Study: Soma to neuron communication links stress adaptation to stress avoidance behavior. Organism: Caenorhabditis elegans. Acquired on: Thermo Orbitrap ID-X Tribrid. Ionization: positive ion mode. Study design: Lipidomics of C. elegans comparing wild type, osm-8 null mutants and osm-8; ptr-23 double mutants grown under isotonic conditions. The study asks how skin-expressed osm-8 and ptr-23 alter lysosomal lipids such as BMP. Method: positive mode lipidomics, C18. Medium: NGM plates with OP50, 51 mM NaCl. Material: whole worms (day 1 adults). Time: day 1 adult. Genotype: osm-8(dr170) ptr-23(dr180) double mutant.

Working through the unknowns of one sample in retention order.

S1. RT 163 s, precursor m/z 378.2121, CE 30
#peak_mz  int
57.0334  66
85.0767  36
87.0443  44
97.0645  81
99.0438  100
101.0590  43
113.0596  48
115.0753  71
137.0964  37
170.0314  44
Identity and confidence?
Likely formula C17H28O8 ([M+NH4]+, ion C17H32NO8+).
Chance of each structure for C17H28O8 [M+NH4]+: C(OCC(COCC1CO1)(COCC1CO1)COCC1CO1)C1CO1 (28%) | CCC(=O)OCC(COC(=O)CC)(COC(=O)CC)COC(=O)CC (5%) | not listed (67%)
Peaks: 137.0964 C9H13O+ | 115.0753 C6H11O2+ | 113.0596 C6H9O2+ | 101.0590 C5H9O2+ | 99.0438 C5H7O2+ | 97.0645 C6H9O+ | 87.0443 C4H7O2+ | 57.0334 C3H5O+

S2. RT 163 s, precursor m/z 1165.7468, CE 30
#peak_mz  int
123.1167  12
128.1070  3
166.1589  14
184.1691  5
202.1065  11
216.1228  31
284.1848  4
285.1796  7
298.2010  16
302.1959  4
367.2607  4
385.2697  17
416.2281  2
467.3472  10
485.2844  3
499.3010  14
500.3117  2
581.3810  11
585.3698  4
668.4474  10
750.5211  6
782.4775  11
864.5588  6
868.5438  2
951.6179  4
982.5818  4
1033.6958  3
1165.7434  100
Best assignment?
By mass alone: 166.1589 C11H20N+, 128.1070 C7H14NO+, 123.1167 C9H15+.

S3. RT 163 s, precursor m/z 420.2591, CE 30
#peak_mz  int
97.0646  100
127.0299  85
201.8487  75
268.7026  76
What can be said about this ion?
Tentative composition C20H38NO8+. Some main peaks are unassigned, so the spectrum may be mixed.

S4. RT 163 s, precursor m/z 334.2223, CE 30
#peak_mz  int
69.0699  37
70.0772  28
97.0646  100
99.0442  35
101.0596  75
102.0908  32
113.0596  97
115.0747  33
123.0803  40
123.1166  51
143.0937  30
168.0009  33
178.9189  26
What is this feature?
The ion is C16H32NO6+. This scan alone may not settle the call. The spectrum may be mixed.
Peaks: 123.1166 C9H15+ | 123.0803 C8H11O+ | 115.0747 C6H11O2+ | 113.0596 C6H9O2+ | 101.0596 C5H9O2+ | 99.0442 C5H7O2+ | 97.0646 C6H9O+ | 69.0699 C5H9+

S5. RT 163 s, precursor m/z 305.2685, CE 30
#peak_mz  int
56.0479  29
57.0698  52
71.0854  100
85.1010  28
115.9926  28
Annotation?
Likely formula C17H36O4 ([M+H]+, ion C17H37O4+).
Chance of each structure for C17H36O4 [M+H]+: 2-[2-(2-undecoxyethoxy)ethoxy]ethanol, CCCCCCCCCCCOCCOCCOCCO (37%) | not listed (63%)
Peaks: 85.1010 C6H13+ | 71.0854 C5H11+ | 57.0698 C4H9+

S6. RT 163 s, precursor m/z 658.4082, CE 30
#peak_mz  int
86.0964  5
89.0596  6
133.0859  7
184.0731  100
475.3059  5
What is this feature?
A weak lead: PS O-28:4, C34H60NO9P, [M+H]+.
Peaks: 475.3059 C28H43O6+ | 184.0731 C5H15NO4P+ | 86.0964 C5H12N+

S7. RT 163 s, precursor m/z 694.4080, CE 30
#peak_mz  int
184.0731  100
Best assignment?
Candidate ion formulas, none certain: C37H61NO9P+ 0.59. The first would be C37H60NO9P as [M+H]+.

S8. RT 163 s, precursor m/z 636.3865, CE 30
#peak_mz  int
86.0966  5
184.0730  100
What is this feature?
Tentative composition C31H59NO10P+.
Peaks: 184.0730 C5H15NO4P+ | 86.0966 C5H12N+

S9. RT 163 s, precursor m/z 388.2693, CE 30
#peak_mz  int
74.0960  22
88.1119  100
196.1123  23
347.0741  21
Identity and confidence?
Tentative composition C20H38NO6+. The spectrum may be mixed.
Chance of each structure for C20H34O6 [M+NH4]+: TXB2, CCCCCC(O)C=CC1OC(O)CC(O)C1CC=CCCCC(=O)O (14%) | not listed (86%)
Peaks: 196.1123 C14H14N+ | 88.1119 C5H14N+ | 74.0960 C4H12N+

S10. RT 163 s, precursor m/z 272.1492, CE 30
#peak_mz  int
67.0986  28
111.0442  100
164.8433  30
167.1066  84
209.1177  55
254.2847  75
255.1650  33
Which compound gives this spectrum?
Likely formula C13H18O5 ([M+NH4]+, ion C13H22NO5+). The spectrum may be mixed.
Peaks: 209.1177 C12H17O3+ | 167.1066 C10H15O2+ | 111.0442 C6H7O2+

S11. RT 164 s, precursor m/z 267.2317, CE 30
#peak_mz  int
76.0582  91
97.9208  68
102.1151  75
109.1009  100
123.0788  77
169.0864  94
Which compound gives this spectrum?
Tentative composition C17H31O2+. Some main peaks are unassigned, so the spectrum may be mixed. The spectrum may be mixed.

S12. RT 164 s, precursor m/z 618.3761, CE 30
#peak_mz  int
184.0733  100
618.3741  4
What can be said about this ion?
Tentative composition C31H57NO9P+.
Peaks: 618.3741 C31H57NO9P+ precursor | 184.0733 C5H15NO4P+

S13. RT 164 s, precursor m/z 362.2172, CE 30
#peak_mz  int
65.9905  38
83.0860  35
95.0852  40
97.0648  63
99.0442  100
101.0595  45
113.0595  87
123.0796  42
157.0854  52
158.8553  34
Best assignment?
Likely formula C17H28O7 ([M+NH4]+, ion C17H32NO7+).
Peaks: 157.0854 C8H13O3+ | 123.0796 C8H11O+ | 113.0595 C6H9O2+ | 101.0595 C5H9O2+ | 99.0442 C5H7O2+ | 97.0648 C6H9O+ | 95.0852 C7H11+ | 83.0860 C6H11+

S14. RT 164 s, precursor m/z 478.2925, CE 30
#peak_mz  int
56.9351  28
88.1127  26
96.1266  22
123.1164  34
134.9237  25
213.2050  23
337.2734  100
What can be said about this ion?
Probably LPE 18:2, C23H44NO7P, as [M+H]+. The spectrum may be mixed.
Peaks: 337.2734 C21H37O3+ | 123.1164 C9H15+ | 88.1127 C5H14N+

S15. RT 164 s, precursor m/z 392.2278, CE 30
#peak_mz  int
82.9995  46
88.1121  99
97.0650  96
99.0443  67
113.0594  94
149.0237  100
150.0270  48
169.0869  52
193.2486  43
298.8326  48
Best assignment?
Tentative composition C18H34NO8+.
Peaks: 149.0237 C8H5O3+ | 113.0594 C6H9O2+ | 99.0443 C5H7O2+ | 97.0650 C6H9O+

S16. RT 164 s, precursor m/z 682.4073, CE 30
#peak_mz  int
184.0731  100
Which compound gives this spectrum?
Probably PS 30:4, C36H62NO10P, as [M+H-H2O]+. This scan alone may not settle the call.
Peaks: 184.0731 C5H15NO4P+

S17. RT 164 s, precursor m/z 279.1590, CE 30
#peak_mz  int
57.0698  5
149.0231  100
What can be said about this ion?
[M+H]+ of C16H22O4; a weak lead is Dibutyl phthalate, CCCCOC(=O)c1ccccc1C(=O)OCCCC or something close to it.
Chance of each structure for C16H22O4 [M+H]+: Dibutyl phthalate, CCCCOC(=O)c1ccccc1C(=O)OCCCC (52%) | Diisobutyl phthalate, CC(C)COC(=O)c1ccccc1C(=O)OCC(C)C (11%) | not listed (37%)
Peaks: 149.0231 C8H5O3+ | 57.0698 C4H9+

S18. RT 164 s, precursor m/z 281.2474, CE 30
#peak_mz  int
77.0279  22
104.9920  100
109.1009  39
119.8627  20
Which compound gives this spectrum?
Tentative composition C18H33O2+. Some main peaks are unassigned, so the spectrum may be mixed. The spectrum may be mixed.

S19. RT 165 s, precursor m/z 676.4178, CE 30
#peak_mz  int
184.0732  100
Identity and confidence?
Tentative composition C34H63NO10P+. This scan alone may not settle the call.
Peaks: 184.0732 C5H15NO4P+
